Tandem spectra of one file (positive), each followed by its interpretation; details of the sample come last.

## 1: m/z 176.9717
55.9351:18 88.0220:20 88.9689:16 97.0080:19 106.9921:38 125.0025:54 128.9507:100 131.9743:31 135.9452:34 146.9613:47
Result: Reads as inorganic or metal-containing ion. (p = 0.80). It comes off at 101 s.

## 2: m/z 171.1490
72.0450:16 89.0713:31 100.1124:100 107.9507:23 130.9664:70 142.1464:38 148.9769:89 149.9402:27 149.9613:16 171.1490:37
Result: Ion C9H19N2O+, likely [M+H]+ of C9H18N2O; structure open. Some main peaks are unassigned, so the spectrum may be mixed. It comes off at 107 s.

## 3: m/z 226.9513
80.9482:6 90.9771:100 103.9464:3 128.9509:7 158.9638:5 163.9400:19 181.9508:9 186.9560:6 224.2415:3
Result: Reads as inorganic or metal-containing ion. (p = 0.80). It comes off at 107 s.

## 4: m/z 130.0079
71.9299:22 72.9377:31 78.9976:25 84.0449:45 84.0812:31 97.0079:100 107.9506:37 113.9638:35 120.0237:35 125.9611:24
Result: Formula: undetermined. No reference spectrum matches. It comes off at 109 s.

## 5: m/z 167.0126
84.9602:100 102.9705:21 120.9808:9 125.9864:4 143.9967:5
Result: Reads as inorganic or metal-containing ion. (p = 0.80). It comes off at 110 s.

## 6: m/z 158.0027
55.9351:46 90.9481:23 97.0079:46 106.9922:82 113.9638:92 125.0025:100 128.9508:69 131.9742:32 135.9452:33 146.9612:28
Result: Reads as inorganic or metal-containing ion. A better scan would help confirm this. (p = 0.78). It comes off at 111 s.

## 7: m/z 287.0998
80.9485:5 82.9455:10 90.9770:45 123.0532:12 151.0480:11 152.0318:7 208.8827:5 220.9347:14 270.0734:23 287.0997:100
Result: [M+Na]+ of C13H16N2O4: Phenylacetylglutamine, NC(=O)CCC(NC(=O)Cc1ccccc1)C(=O)O. It comes off at 114 s.

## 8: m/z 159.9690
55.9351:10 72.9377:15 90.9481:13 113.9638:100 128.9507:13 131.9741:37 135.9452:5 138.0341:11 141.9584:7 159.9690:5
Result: Reads as inorganic or metal-containing ion. (p = 0.80). It comes off at 114 s.

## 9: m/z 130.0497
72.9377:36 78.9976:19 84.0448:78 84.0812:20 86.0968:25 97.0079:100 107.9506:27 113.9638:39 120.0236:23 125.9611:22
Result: Composition C5H8NO3+; not identified further. Possibly formed in the source. Some main peaks are unassigned, so the spectrum may be mixed. It comes off at 114 s.

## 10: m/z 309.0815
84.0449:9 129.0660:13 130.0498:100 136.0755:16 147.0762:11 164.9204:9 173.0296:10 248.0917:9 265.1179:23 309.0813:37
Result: Fragments with one fitting formula: 147.0762 C5H11N2O3+, 130.0498 C5H8NO3+, 129.0660 C5H9N2O2+, 84.0449 C4H6NO+. Formula: undetermined. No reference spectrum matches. It comes off at 116 s.

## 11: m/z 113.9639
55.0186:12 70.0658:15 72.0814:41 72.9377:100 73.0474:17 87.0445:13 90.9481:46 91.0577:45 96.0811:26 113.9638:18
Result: Reads as iron adduct ion (FeC2H4NO+). (p = 0.97). It comes off at 116 s.

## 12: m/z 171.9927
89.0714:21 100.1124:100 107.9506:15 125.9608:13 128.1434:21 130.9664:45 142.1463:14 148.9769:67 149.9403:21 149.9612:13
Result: Reads as inorganic or metal-containing ion. (p = 0.80). It comes off at 118 s.

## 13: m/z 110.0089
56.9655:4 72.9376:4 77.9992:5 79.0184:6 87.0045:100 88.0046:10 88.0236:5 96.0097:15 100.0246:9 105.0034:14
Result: Reads as magnesium adduct ion (MgC3H4NO2+). (p = 0.94). It comes off at 122 s.

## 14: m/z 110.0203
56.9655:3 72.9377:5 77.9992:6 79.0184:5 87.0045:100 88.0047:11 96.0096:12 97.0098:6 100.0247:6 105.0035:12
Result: Reads as magnesium adduct ion (MgC2H4N3O+). (p = 0.91). It comes off at 124 s.

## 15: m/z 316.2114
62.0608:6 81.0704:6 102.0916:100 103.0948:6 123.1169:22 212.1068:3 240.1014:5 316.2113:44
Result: Ion C16H30NO5+, likely [M+H]+ of C16H29NO5; structure open. Likely class: Fatty Acyls. (p = 0.90). It comes off at 124 s.
Annotated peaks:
- 62.0608 C2H8NO+
- 81.0704 C6H9+
- 102.0916 C5H12NO+
- 123.1169 C9H15+
- 316.2113 precursor
Structure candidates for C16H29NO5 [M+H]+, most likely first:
- COC(=O)CCC(=O)OCCN1C(C)(C)CC(O)CC1(C)C 0.11
- CC1(C)CC(OC(=O)CCCC(=O)O)CC(C)(C)N1CCO (in silico) 0.03
- COC(=O)CCC(=O)OC1CC(C)(C)N(CCO)C(C)(C)C1 (in silico) 0.03
- none of these 0.83

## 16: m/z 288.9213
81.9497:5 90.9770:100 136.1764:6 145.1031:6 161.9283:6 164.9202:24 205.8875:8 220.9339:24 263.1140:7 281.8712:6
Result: Reads as inorganic or metal-containing ion. A better scan would help confirm this. (p = 0.78). It comes off at 126 s.

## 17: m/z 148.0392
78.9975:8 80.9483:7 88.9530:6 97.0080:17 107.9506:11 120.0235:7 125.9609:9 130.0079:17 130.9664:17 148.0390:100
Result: Ion C8H6NO2+, likely [M+H]+ of C8H5NO2; structure open. It comes off at 127 s.

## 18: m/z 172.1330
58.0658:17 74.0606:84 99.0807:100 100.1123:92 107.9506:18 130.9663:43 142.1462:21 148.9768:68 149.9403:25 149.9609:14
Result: Ion C9H18NO2+, likely [M+H]+ of C9H17NO2; structure open. (p = 0.84). It comes off at 127 s.
Annotated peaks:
- 58.0658 C3H8N+
- 74.0606 C3H8NO+
- 99.0807 C6H11O+
- 100.1123 C6H14N+

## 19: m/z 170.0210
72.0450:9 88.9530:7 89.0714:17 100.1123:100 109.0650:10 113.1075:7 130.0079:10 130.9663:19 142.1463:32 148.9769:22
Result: Composition C8H5NNaO2+; not identified further. This ion alone may not settle the call. Some main peaks are unassigned, so the spectrum may be mixed. It comes off at 129 s.

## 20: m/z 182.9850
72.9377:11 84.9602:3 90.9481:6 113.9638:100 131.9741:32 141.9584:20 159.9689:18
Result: Reads as inorganic or metal-containing ion. (p = 0.80). It comes off at 129 s.

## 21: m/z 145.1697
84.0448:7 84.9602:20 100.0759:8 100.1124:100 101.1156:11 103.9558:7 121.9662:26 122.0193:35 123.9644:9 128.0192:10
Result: Ion C8H21N2+, likely [M+H]+ of C8H20N2; structure open. Some main peaks are unassigned, so the spectrum may be mixed. It comes off at 130 s.

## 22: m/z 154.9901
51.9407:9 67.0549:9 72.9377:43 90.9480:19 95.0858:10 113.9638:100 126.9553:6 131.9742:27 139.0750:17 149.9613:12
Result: Reads as inorganic or metal-containing ion. (p = 0.80). It comes off at 130 s.

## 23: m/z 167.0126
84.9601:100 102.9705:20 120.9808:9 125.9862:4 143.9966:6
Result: Reads as inorganic or metal-containing ion. (p = 0.80). It comes off at 130 s.

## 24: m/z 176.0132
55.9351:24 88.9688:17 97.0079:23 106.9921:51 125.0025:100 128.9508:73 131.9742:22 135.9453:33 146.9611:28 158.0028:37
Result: Reads as inorganic or metal-containing ion. A better scan would help confirm this. (p = 0.78). It comes off at 133 s.

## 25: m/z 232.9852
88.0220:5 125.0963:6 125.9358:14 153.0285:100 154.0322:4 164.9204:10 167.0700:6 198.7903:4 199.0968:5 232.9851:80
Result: Losses from the precursor: SO3 to 153.0285. Formula: undetermined. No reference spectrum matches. It comes off at 133 s.

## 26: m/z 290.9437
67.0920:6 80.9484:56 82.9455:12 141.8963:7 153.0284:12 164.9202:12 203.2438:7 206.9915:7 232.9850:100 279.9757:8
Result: Reads as inorganic or metal-containing ion. (p = 0.80). It comes off at 134 s.

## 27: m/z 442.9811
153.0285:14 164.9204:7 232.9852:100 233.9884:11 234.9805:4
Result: Reads as inorganic or metal-containing ion. (p = 0.80). It comes off at 134 s.

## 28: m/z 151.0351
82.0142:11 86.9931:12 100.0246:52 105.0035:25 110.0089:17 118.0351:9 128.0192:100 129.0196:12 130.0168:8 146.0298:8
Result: Reads as magnesium adduct ion (MgC5H7N2O2+). (p = 0.79). It comes off at 135 s.

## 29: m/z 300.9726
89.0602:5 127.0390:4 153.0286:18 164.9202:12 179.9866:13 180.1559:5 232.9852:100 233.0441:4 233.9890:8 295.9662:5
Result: Reads as inorganic or metal-containing ion. (p = 0.80). It comes off at 135 s.

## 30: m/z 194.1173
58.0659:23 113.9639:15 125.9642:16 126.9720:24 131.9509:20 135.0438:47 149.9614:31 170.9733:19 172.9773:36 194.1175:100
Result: Composition C11H16NO2+; not identified further. A better scan would help confirm this. Some main peaks are unassigned, so the spectrum may be mixed. It comes off at 136 s.

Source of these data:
Species: Homo sapiens
Instrument: Q Exactive
Study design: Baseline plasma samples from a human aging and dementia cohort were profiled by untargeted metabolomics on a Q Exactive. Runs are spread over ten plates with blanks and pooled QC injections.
Material: blood plasma
Project: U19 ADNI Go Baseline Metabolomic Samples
Tags: plasma
